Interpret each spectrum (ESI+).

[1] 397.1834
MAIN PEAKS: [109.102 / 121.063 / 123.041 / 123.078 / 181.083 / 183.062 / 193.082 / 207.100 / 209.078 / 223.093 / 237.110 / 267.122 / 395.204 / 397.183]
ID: Ion C18H30NaO8+, likely [M+Na]+ of C18H30O8; structure open. This scan alone may not settle the call. Estimated probability 0.84. Observed at 6.9 min.
Assigned peaks: 109.102 = C8H13+ | 123.078 = C6H12NaO+ | 223.093 = C10H16NaO4+ (loss of C8H14O4) | 397.183 = precursor

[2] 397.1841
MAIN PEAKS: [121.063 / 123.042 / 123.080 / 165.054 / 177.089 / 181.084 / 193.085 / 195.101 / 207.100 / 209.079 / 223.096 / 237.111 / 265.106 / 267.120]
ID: Ion C18H30NaO8+, likely [M+Na]+ of C18H30O8; structure open. Estimated probability 0.86. Observed at 6.9 min.
Assigned peaks: 123.080 = C8H11O+ | 177.089 = C9H14NaO2+ | 223.096 = C12H15O4+ (loss of C6H15NaO4) | 265.106 = C12H18NaO5+ (loss of C6H12O3)

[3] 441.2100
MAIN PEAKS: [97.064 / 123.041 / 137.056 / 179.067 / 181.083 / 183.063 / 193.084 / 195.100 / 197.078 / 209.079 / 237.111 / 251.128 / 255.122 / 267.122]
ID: Ion C20H34NaO9+, likely [M+Na]+ of C20H34O9; structure open. This scan alone may not settle the call. Estimated probability 0.75. Observed at 6.5 min.
Assigned peaks: 97.064 = C6H9O+ | 251.128 = C14H19O4+ (loss of C6H15NaO5)

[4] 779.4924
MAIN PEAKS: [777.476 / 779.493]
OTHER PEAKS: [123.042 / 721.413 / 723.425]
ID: Tentative composition C43H71O12+. This scan alone may not settle the call. Observed at 7.0 min.

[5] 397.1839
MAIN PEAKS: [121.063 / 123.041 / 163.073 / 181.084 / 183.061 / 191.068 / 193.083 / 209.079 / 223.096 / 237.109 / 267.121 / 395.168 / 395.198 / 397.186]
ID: Ion C18H30NaO8+, likely [M+Na]+ of C18H30O8; structure open. This scan alone may not settle the call. Estimated probability 0.84. Observed at 7.0 min.
Assigned peaks: 163.073 = C8H12NaO2+ | 223.096 = C12H15O4+ (loss of C6H15NaO4) | 397.186 = precursor

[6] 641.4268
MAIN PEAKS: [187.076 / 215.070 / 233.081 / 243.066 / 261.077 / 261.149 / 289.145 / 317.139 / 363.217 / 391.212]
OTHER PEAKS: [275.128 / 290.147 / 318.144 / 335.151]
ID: Tentative composition C35H61O10+. Another ion of the same compound would help confirm this. Estimated probability 0.70. Observed at 6.8 min.
Assigned peaks: 187.076 = C12H11O2+ | 215.070 = C13H11O3+ | 233.081 = C13H13O4+ | 243.066 = C14H11O4+ | 261.077 = C14H13O5+ | 261.149 = C16H21O3+ | 275.128 = C16H19O4+ | 289.145 = C17H21O4+ | 317.139 = C18H21O5+ | 335.151 = C18H23O6+ | 363.217 = C21H31O5+

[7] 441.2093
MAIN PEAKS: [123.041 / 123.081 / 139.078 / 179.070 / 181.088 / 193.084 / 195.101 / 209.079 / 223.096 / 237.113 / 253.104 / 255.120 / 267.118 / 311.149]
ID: Tentative composition C22H33O9+. This scan alone may not settle the call. Some main peaks are unassigned, so the spectrum may be mixed. Observed at 6.0 min.

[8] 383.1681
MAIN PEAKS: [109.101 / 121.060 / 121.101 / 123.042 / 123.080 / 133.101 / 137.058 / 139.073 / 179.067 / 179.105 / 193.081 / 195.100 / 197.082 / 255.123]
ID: Tentative composition C17H28NaO8+. This scan alone may not settle the call. Estimated probability 0.66. Observed at 5.6 min.
Assigned peaks: 109.101 = C8H13+ | 121.101 = C9H13+ | 123.080 = C8H11O+ | 133.101 = C10H13+ | 139.073 = C6H12NaO2+ | 179.105 = C9H16NaO2+

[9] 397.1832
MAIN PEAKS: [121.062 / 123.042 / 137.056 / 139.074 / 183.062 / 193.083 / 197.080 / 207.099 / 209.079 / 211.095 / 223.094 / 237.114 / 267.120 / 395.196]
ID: Ion C18H30NaO8+, likely [M+Na]+ of C18H30O8; structure open. This scan alone may not settle the call. Estimated probability 0.84. Observed at 6.9 min.
Assigned peaks: 139.074 = C8H11O2+ | 207.099 = C10H16NaO3+ (loss of C8H14O5) | 211.095 = C11H15O4+ (loss of C7H15NaO4) | 223.094 = C10H16NaO4+ (loss of C8H14O4)

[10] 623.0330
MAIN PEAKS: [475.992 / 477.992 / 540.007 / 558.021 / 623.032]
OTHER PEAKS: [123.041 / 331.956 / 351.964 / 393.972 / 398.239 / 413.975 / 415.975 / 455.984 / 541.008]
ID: No annotation. Observed at 4.4 min.

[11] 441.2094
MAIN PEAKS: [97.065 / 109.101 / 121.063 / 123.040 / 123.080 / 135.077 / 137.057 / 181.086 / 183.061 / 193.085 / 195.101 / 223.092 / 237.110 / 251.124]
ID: Fragments with one fitting formula: 109.101 C8H13+. Observed at 5.6 min.

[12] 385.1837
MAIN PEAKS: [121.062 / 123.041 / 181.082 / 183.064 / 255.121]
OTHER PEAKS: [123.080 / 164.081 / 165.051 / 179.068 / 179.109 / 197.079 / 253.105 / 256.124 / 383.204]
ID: Tentative composition C17H30NaO8+. Estimated probability 0.60. Observed at 6.7 min.
Assigned peaks: 123.080 = C8H11O+ | 253.105 = C11H18NaO5+ (loss of C6H12O3)

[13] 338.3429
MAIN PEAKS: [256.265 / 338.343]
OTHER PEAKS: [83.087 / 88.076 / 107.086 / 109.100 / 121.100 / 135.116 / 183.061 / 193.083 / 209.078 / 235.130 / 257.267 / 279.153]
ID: Ion C22H44NO+, likely [M+H]+ of C22H43NO; structure open. This scan alone may not settle the call. Estimated probability 0.93. Observed at 6.7 min.
Assigned peaks: 88.076 = C4H10NO+ | 107.086 = C8H11+ | 109.100 = C8H13+ | 121.100 = C9H13+ | 135.116 = C10H15+ | 256.265 = C16H34NO+ (loss of C6H10) | 338.343 = precursor

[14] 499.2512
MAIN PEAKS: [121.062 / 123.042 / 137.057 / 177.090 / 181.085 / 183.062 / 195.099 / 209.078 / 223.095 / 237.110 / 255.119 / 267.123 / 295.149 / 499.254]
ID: Tentative formulas, best first: C23H40NaO10+ (score 0.15, explains 100%). Observed at 6.6 min.

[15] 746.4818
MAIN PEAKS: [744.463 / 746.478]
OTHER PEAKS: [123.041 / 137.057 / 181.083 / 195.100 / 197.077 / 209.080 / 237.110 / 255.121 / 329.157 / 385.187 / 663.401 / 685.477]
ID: Tentative formulas, best first: C40H69NNaO10+ (score 0.08, explains 96%). Observed at 6.8 min.

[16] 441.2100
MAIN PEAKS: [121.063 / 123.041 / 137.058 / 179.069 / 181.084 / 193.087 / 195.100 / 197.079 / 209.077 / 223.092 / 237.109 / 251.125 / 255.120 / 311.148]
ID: Ion C20H34NaO9+, likely [M+Na]+ of C20H34O9; structure open. This scan alone may not settle the call. Estimated probability 0.78. Observed at 6.4 min.
Assigned peaks: 223.092 = C10H16NaO4+ | 251.125 = C12H20NaO4+ (loss of C8H14O5)

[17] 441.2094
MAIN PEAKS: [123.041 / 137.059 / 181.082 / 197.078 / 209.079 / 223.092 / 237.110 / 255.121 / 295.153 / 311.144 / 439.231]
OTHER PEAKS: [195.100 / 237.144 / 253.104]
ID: Ion C20H34NaO9+, likely [M+Na]+ of C20H34O9; structure open. This scan alone may not settle the call. Estimated probability 0.79. Observed at 6.6 min.
Assigned peaks: 223.092 = C10H16NaO4+ | 237.144 = C12H22NaO3+ | 253.104 = C11H18NaO5+ (loss of C9H16O4) | 311.144 = C14H24NaO6+ (loss of C6H10O3)

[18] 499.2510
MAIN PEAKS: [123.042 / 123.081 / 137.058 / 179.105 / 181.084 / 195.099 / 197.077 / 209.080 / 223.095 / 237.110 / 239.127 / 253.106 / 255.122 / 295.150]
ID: Fragments with one fitting formula: 123.081 C8H11O+. Tentative formulas, best first: C23H40NaO10+ (score 0.16, explains 100%). Observed at 6.6 min.

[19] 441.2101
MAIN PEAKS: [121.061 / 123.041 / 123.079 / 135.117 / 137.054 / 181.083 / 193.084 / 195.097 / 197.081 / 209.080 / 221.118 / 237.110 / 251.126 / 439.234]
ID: Tentative composition C22H33O9+. This scan alone may not settle the call. Observed at 5.9 min.

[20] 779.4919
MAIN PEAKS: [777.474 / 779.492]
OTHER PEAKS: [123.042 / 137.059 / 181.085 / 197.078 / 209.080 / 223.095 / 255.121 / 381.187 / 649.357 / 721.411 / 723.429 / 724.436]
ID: Tentative composition C43H71O12+. This scan alone may not settle the call. Observed at 7.0 min.

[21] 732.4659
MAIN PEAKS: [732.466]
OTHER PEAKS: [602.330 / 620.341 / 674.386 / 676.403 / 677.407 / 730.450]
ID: Neutral losses: C4H8 to 676.403. Tentative formulas, best first: C41H66NO10+ (score 0.17, explains 100%). Observed at 6.6 min.

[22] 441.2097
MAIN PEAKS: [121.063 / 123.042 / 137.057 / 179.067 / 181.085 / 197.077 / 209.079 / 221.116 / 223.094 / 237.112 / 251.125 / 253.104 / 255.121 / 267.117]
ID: Ion C20H34NaO9+, likely [M+Na]+ of C20H34O9; structure open. This scan alone may not settle the call. Estimated probability 0.81. Observed at 6.6 min.
Assigned peaks: 221.116 = C13H17O3+ | 253.104 = C11H18NaO5+ (loss of C9H16O4)

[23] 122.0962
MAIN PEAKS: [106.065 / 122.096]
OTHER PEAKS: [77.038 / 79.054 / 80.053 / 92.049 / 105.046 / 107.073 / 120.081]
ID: Ion C8H12N+, likely [M+H]+ of C8H11N; structure open. Estimated probability 0.88. Observed at 6.6 min.
Assigned peaks: 77.038 = C6H5+ (loss of C2H7N) | 79.054 = C6H7+ (loss of C2H5N) | 92.049 = C6H6N+ (loss of C2H6) | 106.065 = C7H8N+ (loss of CH4) | 107.073 = C7H9N+• | 122.096 = precursor
Chance of each structure for C8H11N [M+H]+: 2,4,6-Trimethylpyridine, Cc1cc(C)nc(C)c1 0.21 | 3,5-Xylidine, Cc1cc(C)cc(N)c1 0.04 | 2,3-Xylidine, Cc1cccc(N)c1C 0.03 | 2,4-Dimethylaniline, Cc1ccc(N)c(C)c1 0.03 | something else 0.69

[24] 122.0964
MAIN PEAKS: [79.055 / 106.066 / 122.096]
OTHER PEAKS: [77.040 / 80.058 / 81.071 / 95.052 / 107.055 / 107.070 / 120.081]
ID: Ion C8H12N+, likely [M+H]+ of C8H11N; structure open. Estimated probability 0.88. Observed at 6.7 min.
Assigned peaks: 79.055 = C6H7+ (loss of C2H5N) | 81.071 = C6H9+ (loss of C2H3N) | 106.066 = C7H8N+ (loss of CH4) | 122.096 = precursor
Chance of each structure for C8H11N [M+H]+: 2,4,6-Trimethylpyridine, Cc1cc(C)nc(C)c1 0.21 | 3,5-Xylidine, Cc1cc(C)cc(N)c1 0.04 | 2,3-Xylidine, Cc1cccc(N)c1C 0.03 | 2,4-Dimethylaniline, Cc1ccc(N)c(C)c1 0.03 | something else 0.69

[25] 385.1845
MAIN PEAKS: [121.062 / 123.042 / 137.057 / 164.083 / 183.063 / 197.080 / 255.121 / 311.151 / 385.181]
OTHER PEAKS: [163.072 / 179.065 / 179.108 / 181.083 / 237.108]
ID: Tentative composition C17H30NaO8+. Estimated probability 0.60. Observed at 6.7 min.
Assigned peaks: 163.072 = C8H12NaO2+ | 164.083 = C10H12O2+• | 311.151 = C16H23O6+ (loss of CH7NaO2) | 385.181 = precursor

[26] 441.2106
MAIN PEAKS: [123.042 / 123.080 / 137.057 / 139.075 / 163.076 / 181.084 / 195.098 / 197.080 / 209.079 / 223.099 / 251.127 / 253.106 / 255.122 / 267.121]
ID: Tentative composition C22H33O9+. Estimated probability 0.57. Observed at 6.0 min.
Assigned peaks: 123.080 = C8H11O+ | 139.075 = C8H11O2+ | 163.076 = C10H11O2+ | 251.127 = C14H19O4+ (loss of C8H14O5) | 253.106 = C13H17O5+ (loss of C9H16O4)

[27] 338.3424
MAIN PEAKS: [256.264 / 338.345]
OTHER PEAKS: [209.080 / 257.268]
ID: [M+H]+ of C22H43NO; probably N-cyclohexylhexadecanamide, CCCCCCCCCCCCCCCC(=O)NC1CCCCC1 or a near isomer. Estimated probability 0.74. Observed at 6.7 min.
Assigned peaks: 256.264 = C16H34NO+ (loss of C6H10) | 338.345 = precursor
Chance of each structure for C22H43NO [M+H]+: N-cyclohexylhexadecanamide, CCCCCCCCCCCCCCCC(=O)NC1CCCCC1 0.74 | something else 0.26

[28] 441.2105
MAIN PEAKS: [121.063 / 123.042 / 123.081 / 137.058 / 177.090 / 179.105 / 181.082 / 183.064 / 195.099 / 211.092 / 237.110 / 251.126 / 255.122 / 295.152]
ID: Ion C20H34NaO9+, likely [M+Na]+ of C20H34O9; structure open. This scan alone may not settle the call. Estimated probability 0.81. Observed at 6.5 min.
Assigned peaks: 123.081 = C8H11O+ | 177.090 = C11H13O2+ | 179.105 = C11H15O2+ | 211.092 = C9H16NaO4+

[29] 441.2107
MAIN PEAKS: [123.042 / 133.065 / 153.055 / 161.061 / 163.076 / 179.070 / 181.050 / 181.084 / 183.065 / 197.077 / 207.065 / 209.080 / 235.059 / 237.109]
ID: Ion C20H34NaO9+, likely [M+Na]+ of C20H34O9; structure open. This scan alone may not settle the call. Estimated probability 0.77. Observed at 6.4 min.
Assigned peaks: 133.065 = C9H9O+ | 153.055 = C8H9O3+ | 163.076 = C10H11O2+ | 181.050 = C9H9O4+ | 207.065 = C11H11O4+ | 235.059 = C12H11O5+

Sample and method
Mass spectrometer: impact HD
Study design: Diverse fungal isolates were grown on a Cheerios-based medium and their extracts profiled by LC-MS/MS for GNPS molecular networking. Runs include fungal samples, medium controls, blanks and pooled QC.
Run type: blank
Project: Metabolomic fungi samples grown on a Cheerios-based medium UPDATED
